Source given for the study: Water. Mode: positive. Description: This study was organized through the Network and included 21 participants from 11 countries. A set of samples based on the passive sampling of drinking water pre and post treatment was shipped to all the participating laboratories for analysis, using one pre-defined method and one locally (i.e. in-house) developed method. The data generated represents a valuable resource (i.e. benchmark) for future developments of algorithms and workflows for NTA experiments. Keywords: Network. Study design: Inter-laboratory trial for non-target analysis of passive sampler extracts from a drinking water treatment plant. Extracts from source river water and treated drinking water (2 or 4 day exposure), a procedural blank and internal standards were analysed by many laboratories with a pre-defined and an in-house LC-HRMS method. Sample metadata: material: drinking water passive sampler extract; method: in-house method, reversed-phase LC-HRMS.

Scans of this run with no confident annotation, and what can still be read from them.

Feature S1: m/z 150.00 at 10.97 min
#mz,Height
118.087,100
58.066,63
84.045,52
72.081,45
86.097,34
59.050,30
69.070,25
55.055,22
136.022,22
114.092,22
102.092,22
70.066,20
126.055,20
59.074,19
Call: Not annotated.

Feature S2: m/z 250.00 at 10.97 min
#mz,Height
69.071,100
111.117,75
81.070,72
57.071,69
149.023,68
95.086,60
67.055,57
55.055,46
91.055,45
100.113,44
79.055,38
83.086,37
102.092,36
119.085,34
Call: Unassigned.

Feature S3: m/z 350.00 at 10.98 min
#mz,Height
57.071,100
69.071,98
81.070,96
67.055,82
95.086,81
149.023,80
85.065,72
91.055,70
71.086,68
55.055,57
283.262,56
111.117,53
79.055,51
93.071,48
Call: Fragments with one fitting formula: 111.117 C8H15+, 91.055 C7H7+, 85.065 C5H9O+, 81.070 C6H9+.

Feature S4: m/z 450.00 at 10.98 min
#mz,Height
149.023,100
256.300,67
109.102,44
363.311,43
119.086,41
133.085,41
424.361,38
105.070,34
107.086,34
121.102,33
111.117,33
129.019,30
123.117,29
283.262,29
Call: Fragments with one fitting formula: 123.117 C9H15+, 119.086 C9H11+, 111.117 C8H15+, 105.070 C8H9+.

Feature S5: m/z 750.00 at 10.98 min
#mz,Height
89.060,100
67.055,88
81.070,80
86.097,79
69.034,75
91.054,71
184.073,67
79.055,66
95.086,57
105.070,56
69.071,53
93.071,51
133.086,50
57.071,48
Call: Fragments with one fitting formula: 105.070 C8H9+, 91.054 C7H7+, 89.060 C4H9O2+, 81.070 C6H9+.

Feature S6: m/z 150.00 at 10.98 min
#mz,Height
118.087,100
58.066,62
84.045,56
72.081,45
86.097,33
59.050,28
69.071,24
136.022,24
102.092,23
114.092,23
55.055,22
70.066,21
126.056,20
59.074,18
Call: No confident match or formula.

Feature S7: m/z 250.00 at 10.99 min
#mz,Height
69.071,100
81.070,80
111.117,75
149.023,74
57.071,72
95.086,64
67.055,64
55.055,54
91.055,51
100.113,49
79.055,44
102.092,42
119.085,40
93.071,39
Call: Unassigned.

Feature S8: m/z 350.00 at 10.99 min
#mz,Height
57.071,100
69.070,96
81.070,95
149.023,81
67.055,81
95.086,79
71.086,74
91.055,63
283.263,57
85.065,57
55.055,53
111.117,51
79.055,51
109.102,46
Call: Fragments with one fitting formula: 111.117 C8H15+, 109.102 C8H13+, 91.055 C7H7+, 85.065 C5H9O+, 81.070 C6H9+.
